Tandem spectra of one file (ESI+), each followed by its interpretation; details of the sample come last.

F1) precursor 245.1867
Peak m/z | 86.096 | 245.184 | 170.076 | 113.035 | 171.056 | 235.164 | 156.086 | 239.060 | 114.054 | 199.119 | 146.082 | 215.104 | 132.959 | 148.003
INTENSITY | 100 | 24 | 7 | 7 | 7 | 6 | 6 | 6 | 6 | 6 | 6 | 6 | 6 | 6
Tentatively Leucylleucine, CC(C)CC(N)C(=O)NC(CC(C)C)C(=O)O or a related isomer (C12H24N2O3, [M+H]+). Likely class: Carboxylic acids and derivatives. Estimated probability 0.56. Elutes at 76 s.
Possible structures for C12H24N2O3 [M+H]+ (probability): Leucylleucine, CC(C)CC(N)C(=O)NC(CC(C)C)C(=O)O 0.26 | H-Leu-Ile-OH, CCC(C)C(NC(=O)C(N)CC(C)C)C(=O)O 0.05 | 2-[[(2S)-2-amino-4-methylpentanoyl]amino]hexanoic acid, CCCCC(NC(=O)C(N)CC(C)C)C(=O)O 0.04 | other 0.65
Assigned peaks: m/z 86.096 C5H12N+ | m/z 113.035 C4H5N2O2+ | m/z 114.054 C5H8NO2+ | m/z 245.184 precursor

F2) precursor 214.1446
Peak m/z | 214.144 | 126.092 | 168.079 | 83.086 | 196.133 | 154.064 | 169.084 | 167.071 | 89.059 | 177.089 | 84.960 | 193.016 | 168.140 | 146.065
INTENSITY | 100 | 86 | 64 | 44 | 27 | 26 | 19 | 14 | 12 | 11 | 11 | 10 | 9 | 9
Likely formula C11H19NO3 ([M+H]+, ion C11H20NO3+). Elutes at 75 s.

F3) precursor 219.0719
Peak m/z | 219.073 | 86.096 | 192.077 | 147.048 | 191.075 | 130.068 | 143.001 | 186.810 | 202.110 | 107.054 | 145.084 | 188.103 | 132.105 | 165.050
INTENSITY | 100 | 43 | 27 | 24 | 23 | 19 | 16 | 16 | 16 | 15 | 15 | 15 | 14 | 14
No formula scored well. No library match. Elutes at 49 s.

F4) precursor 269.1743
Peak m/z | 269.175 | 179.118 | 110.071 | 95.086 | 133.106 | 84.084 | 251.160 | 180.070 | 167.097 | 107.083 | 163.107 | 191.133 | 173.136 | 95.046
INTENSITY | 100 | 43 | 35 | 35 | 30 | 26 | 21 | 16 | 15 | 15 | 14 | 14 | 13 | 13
Ion formula C15H25O4+; adduct and structure open. This scan alone may not settle the call. Some main peaks are unassigned, so the spectrum may be mixed. Elutes at 62 s.

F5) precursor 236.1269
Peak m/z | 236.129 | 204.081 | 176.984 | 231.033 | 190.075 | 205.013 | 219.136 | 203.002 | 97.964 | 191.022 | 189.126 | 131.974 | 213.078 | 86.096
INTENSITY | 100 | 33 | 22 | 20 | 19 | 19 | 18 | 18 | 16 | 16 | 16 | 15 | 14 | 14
By mass alone: 86.096 C5H12N+. Possible markers: 86.096 (leucine or isoleucine immonium). No formula scored well. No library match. Elutes at 83 s.

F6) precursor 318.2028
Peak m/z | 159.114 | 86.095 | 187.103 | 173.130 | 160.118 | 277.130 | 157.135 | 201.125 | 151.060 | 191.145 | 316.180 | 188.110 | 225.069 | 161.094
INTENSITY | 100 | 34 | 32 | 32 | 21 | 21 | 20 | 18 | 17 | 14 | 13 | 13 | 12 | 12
Best ion formula, uncertain: C14H28N3O5+. This scan alone may not settle the call. Elutes at 63 s.

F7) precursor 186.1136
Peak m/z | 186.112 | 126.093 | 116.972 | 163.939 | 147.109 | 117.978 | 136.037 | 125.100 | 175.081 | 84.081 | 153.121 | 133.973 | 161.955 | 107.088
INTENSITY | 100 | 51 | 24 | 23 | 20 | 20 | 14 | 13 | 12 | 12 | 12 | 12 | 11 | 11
Best ion formula, uncertain: C9H16NO3+. This scan alone may not settle the call. Some main peaks are unassigned, so the spectrum may be mixed. Elutes at 66 s.

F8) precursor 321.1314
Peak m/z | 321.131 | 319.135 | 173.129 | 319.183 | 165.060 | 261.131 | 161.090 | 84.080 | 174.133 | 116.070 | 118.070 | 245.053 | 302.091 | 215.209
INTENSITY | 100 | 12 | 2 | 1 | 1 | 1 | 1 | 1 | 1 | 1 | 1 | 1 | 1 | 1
By mass alone: 116.070 C5H10NO2+, 84.080 C5H10N+. No formula scored well. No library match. Elutes at 33 s.

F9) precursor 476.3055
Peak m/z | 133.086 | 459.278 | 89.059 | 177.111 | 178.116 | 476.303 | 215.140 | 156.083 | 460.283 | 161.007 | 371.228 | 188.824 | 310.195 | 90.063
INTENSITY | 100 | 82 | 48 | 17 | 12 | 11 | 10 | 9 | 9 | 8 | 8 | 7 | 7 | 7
Likely decaethylene glycol, OCCOCCOCCOCCOCCOCCOCCOCCOCCOCCO (C20H42O11, [M+NH4]+). Estimated probability 0.84. Elutes at 103 s.
Possible structures for C20H42O11 [M+NH4]+ (probability): decaethylene glycol, OCCOCCOCCOCCOCCOCCOCCOCCOCCOCCO 0.84 | other 0.16
Assigned peaks: m/z 89.059 C4H9O2+ (piece *CCOCCO) | m/z 133.086 C6H13O3+ (piece *CCOCCOCCO) | m/z 371.228 C16H35O9+ (piece *OCCOCCOCCOCCOCCOCCOCCOCCO) | m/z 459.278 C20H43O11+ (NH3 lost) | m/z 476.303 precursor

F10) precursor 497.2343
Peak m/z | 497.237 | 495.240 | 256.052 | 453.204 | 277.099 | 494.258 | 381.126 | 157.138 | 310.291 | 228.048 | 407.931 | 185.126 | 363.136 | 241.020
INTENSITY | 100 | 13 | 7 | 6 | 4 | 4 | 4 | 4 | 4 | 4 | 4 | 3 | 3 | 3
No formula scored well. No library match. Elutes at 122 s.

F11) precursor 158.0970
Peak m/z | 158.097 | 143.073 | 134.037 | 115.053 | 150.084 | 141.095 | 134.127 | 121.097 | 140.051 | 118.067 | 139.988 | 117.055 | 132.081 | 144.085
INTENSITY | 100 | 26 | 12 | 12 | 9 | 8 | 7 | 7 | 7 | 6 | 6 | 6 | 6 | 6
Ion formula C11H12N+; adduct and structure open. Possibly formed in the source. Elutes at 75 s.

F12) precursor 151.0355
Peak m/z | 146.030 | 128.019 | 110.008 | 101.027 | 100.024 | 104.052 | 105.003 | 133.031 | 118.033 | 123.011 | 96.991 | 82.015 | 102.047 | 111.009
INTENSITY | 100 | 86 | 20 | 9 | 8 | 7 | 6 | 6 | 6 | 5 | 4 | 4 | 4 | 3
Likely magnesium adduct ion: MgC5H7N2O2+. Estimated probability 0.56. Elutes at 47 s.

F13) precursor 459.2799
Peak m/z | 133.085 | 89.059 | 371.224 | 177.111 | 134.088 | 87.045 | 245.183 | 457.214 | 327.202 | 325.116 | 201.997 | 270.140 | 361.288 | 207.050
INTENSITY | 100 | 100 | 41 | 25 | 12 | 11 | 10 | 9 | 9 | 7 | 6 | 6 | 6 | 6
Likely decaethylene glycol, OCCOCCOCCOCCOCCOCCOCCOCCOCCOCCO (C20H42O11, [M+H]+). Likely class: Organooxygen compounds. Estimated probability 0.81. Elutes at 55 s.
Possible structures for C20H42O11 [M+H]+ (probability): decaethylene glycol, OCCOCCOCCOCCOCCOCCOCCOCCOCCOCCO 0.81 | other 0.19
Assigned peaks: m/z 87.045 C4H7O2+ | m/z 89.059 C4H9O2+ (piece *CCOCCO) | m/z 133.085 C6H13O3+ (piece *CCOCCOCCO) | m/z 207.050 C7H11O7+ | m/z 327.202 C14H31O8+ (piece *OCCOCCOCCOCCOCCOCCOCCO)

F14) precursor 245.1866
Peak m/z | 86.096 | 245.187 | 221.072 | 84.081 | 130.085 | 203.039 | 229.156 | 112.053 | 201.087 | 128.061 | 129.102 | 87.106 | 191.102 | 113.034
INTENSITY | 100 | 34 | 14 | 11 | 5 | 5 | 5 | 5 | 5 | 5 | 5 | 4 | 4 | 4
Tentatively Leucylleucine, CC(C)CC(N)C(=O)NC(CC(C)C)C(=O)O or a related isomer (C12H24N2O3, [M+H]+). Likely class: Carboxylic acids and derivatives. Estimated probability 0.56. Elutes at 44 s.
Possible structures for C12H24N2O3 [M+H]+ (probability): Leucylleucine, CC(C)CC(N)C(=O)NC(CC(C)C)C(=O)O 0.10 | H-Leu-Ile-OH, CCC(C)C(NC(=O)C(N)CC(C)C)C(=O)O 0.05 | H-Ile-Leu-OH, CCC(C)C(N)C(=O)NC(CC(C)C)C(=O)O 0.03 | other 0.82
Assigned peaks: m/z 84.081 C5H10N+ | m/z 86.096 C5H12N+ | m/z 113.034 C4H5N2O2+ | m/z 129.102 C6H13N2O+ | m/z 245.187 precursor

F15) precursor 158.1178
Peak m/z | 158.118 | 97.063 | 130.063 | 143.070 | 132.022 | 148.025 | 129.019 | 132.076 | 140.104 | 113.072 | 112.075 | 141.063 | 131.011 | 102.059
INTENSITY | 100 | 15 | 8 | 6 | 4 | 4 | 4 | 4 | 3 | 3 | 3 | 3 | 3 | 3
Best ion formula, uncertain: C8H16NO2+. Elutes at 42 s.

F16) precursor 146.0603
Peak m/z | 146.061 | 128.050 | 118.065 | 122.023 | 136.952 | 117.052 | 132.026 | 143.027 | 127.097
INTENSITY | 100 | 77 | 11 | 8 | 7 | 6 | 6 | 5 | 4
Best ion formula, uncertain: C9H8NO+. This scan alone may not settle the call. Estimated probability 0.88. Elutes at 69 s.
Assigned peaks: m/z 118.065 C8H8N+ (CO lost) | m/z 128.050 C9H6N+ (H2O lost) | m/z 146.061 precursor

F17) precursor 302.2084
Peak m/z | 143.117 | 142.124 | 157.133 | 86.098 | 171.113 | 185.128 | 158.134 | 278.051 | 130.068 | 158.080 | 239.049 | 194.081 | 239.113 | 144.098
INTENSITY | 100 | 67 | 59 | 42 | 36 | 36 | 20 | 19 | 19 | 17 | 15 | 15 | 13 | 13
No formula scored well. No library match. Elutes at 64 s.

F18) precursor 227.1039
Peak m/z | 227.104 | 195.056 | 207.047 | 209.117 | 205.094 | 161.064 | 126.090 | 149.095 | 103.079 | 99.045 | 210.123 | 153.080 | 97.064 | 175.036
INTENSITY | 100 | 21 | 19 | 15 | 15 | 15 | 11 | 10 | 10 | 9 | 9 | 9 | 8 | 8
No formula scored well. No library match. Elutes at 81 s.

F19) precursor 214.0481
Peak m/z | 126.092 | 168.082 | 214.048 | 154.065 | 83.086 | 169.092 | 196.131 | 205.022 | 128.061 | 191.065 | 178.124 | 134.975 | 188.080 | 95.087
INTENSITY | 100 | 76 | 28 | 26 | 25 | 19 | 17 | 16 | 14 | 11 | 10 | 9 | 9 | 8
No formula scored well. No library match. Elutes at 74 s.

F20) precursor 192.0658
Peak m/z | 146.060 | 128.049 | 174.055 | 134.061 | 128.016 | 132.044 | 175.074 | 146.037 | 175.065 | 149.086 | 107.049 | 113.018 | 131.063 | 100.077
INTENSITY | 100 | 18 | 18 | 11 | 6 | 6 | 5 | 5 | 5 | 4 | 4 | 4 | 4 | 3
Best ion formula, uncertain: C10H10NO3+. The call may need more than this one scan. Estimated probability 0.72. Elutes at 56 s.
Possible structures for C10H9NO3 [M+H]+ (probability): (2-oxo-2,3-dihydro-1H-indol-3-yl)acetic acid, O=C(O)CC1C(O)=Nc2ccccc21 0.29 | 5-hydroxyindole-3-acetic acid, O=C(O)Cc1c[nH]c2ccc(O)cc12 0.05 | other 0.66
Assigned peaks: m/z 128.049 C9H6N+ (CH2O2 + H2O lost) | m/z 132.044 C8H6NO+ (C2H4O2 lost) | m/z 134.061 C8H8NO+ (C2H2O2 lost) | m/z 146.060 C9H8NO+ (CH2O2 lost) | m/z 174.055 C10H8NO2+ (H2O lost)

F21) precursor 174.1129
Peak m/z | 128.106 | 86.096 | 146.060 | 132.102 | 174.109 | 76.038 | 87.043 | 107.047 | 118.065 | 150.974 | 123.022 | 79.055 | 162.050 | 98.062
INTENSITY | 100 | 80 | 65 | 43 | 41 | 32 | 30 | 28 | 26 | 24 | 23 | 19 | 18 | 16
Likely formula C8H15NO3 ([M+H]+, ion C8H16NO3+). Elutes at 61 s.

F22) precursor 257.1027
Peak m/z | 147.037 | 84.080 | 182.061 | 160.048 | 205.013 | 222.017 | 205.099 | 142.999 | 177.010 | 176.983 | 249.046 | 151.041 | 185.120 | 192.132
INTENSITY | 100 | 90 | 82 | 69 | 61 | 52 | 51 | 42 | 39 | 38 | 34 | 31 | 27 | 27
By mass alone: 84.080 C5H10N+. Possible markers: 84.080 (lysine or pipecolate immonium). No formula scored well. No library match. Elutes at 133 s.

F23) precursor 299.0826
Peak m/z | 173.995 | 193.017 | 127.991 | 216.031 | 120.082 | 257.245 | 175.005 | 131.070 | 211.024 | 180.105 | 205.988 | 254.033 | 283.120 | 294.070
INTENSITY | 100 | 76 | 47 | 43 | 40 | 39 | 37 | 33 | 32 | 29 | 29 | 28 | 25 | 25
No formula scored well. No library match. Elutes at 82 s.

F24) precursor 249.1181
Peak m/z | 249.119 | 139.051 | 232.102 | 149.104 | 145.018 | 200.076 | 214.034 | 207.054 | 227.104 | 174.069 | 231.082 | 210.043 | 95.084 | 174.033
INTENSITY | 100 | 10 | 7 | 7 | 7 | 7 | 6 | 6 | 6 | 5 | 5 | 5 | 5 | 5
No formula scored well. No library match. Elutes at 126 s.

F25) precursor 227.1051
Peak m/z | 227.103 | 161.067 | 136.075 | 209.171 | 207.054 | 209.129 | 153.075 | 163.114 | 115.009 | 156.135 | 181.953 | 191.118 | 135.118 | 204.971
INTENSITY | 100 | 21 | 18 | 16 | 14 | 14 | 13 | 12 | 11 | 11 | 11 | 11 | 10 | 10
No formula scored well. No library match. Elutes at 123 s.

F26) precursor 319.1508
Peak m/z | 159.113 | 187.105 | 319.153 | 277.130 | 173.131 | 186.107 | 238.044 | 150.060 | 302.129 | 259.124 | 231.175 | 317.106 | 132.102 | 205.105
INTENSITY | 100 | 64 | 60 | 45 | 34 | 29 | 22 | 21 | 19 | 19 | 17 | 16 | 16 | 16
By mass alone: 132.102 C6H14NO2+. No formula scored well. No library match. Elutes at 72 s.

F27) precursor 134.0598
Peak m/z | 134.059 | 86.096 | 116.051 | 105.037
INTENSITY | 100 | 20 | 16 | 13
Best ion formula, uncertain: C8H8NO+. Elutes at 93 s.

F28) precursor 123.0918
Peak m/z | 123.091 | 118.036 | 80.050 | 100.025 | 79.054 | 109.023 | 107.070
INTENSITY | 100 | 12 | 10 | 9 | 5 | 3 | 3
Likely formula C7H10N2 ([M+H]+, ion C7H11N2+). Elutes at 51 s.

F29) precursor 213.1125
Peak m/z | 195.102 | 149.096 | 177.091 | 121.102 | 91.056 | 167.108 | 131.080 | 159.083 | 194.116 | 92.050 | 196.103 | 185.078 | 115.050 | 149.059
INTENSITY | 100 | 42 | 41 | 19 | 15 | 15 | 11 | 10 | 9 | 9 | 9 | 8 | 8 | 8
Likely formula C11H16O4 ([M+H]+, ion C11H17O4+). Estimated probability 0.77. Elutes at 140 s.
Assigned peaks: m/z 149.059 C9H9O2+ (C2H8O2 lost) | m/z 149.096 C10H13O+ (CH2O2 + H2O lost) | m/z 177.091 C11H13O2+ (2 H2O lost) | m/z 195.102 C11H15O3+ (H2O lost)

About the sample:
Organism or sample type: Homo sapiens
Acquired on: maXis
This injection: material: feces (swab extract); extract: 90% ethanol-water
Project: AMG Veg 500 09222016
Tags: fecal, American Gut, plant eaters
